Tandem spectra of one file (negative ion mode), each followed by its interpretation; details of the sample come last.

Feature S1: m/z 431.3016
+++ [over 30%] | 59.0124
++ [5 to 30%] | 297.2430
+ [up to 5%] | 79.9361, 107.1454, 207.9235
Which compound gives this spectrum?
Ion C23H43O7-, likely [M-H]- of C23H44O7; structure open. CE 27.5.

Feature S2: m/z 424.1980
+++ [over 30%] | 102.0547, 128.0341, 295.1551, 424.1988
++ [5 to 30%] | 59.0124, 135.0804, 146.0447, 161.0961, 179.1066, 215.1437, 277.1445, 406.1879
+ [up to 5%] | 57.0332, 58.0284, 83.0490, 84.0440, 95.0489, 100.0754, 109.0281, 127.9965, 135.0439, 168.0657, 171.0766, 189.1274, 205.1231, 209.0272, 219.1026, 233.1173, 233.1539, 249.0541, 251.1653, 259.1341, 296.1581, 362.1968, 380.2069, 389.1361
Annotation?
The ion is C21H30NO8-. CE 27.5.

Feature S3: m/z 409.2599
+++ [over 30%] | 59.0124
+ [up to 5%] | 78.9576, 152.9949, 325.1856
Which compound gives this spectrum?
Ion formula probably C23H37O6-. CE 27.5.

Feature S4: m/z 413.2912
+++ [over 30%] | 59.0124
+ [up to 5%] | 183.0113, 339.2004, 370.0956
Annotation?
Ion C23H41O6-, likely [M-H]- of C23H42O6; structure open. CE 27.5.

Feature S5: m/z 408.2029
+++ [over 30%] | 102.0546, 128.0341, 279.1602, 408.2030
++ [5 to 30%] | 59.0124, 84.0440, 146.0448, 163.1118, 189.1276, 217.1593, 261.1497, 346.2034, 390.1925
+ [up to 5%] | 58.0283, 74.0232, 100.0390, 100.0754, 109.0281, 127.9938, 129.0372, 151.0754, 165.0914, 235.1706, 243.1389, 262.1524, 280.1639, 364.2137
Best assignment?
The ion is C21H30NO7-. CE 27.5.

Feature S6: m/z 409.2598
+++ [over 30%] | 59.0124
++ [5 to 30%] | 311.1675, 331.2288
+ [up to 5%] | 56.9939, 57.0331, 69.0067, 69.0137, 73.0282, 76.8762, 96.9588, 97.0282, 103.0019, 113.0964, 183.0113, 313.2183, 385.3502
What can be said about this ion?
The ion is C23H37O6-. CE 27.5.

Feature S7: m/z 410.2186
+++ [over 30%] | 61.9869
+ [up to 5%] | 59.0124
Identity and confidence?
Ion formula probably C21H32NO7-. CE 27.5.

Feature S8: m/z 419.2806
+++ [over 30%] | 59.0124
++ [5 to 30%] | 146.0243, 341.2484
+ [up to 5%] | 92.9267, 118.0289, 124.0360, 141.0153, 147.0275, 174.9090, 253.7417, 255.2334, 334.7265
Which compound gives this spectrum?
Ion formula probably C25H39O5-. CE 27.5.

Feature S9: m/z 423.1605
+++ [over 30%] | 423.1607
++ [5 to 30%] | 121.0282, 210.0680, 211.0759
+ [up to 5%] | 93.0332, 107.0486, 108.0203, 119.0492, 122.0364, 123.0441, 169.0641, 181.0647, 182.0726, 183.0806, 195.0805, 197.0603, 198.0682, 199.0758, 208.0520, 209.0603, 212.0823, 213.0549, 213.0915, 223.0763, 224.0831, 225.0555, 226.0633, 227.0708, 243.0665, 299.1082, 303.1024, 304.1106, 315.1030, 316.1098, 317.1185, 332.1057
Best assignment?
Possibly a dimer of the ion at 211.0759. By mass alone: 122.0364 C5H4N3O-, 108.0203 C4H2N3O-. CE 27.5.

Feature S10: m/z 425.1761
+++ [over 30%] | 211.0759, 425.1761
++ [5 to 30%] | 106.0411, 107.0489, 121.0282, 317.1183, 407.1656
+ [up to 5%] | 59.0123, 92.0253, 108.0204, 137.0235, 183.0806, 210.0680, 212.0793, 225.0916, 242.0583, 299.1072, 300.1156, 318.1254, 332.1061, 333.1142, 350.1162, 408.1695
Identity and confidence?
Mass differences fit H2O to 407.1656. By mass alone: 106.0411 C5H4N3-. CE 27.5.

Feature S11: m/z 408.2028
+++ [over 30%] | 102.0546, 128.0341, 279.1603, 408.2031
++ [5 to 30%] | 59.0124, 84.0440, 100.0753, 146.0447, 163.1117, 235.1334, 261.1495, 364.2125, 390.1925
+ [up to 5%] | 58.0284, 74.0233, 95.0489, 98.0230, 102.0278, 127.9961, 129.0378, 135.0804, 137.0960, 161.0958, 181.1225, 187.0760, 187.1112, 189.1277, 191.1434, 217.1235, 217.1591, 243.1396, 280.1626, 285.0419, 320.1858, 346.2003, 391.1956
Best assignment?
The ion is C21H30NO7-. CE 27.5.

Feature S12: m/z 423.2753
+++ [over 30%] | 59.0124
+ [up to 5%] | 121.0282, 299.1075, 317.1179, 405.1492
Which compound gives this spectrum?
Ion formula probably C24H39O6-. CE 27.5.

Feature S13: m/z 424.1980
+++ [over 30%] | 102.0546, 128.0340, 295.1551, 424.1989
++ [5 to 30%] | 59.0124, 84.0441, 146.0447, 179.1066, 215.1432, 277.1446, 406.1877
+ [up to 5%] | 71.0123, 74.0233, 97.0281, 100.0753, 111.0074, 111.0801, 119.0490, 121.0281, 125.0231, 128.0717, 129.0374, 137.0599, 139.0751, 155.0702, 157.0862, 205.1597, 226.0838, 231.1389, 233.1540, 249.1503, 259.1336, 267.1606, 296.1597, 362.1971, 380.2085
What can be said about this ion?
The ion is C21H30NO8-. CE 27.5.

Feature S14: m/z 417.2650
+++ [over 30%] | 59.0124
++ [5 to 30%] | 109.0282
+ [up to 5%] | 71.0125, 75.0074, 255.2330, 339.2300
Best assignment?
Ion C25H37O5-, likely [M-H]- of C25H38O5; structure open. CE 27.5.

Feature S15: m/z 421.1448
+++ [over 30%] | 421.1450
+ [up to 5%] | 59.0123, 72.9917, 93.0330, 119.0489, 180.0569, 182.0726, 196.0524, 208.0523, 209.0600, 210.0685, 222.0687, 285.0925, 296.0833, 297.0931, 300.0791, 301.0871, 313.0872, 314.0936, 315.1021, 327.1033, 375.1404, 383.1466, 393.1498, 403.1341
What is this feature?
Ion formula probably C28H21O4-. CE 27.5.

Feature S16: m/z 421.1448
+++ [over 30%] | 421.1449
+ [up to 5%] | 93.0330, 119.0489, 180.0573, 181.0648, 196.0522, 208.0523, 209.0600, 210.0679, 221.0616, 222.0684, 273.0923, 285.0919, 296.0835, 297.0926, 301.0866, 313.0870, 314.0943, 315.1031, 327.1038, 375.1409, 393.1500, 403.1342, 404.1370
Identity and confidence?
Ion formula probably C28H21O4-. CE 27.5.
Peak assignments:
421.1449 C28H21O4- precursor
403.1342 C28H19O3- (loss of H2O)
393.1500 C27H21O3- (loss of CO)
375.1409 C27H19O2- (loss of CH2O2)
327.1038 C22H15O3- (loss of C6H6O)
315.1031 C21H15O3-
313.0870 C21H13O3-
297.0926 C21H13O2-
285.0919 C20H13O2-
273.0923 C19H13O2-
222.0684 C15H10O2-•
221.0616 C15H9O2-

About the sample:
Organism listed for the study: Marchantia polymorpha
Instrument: Q Exactive
Study: Reference metabolome of Marchantia polymorpha, several tissues, redundant spectra removed
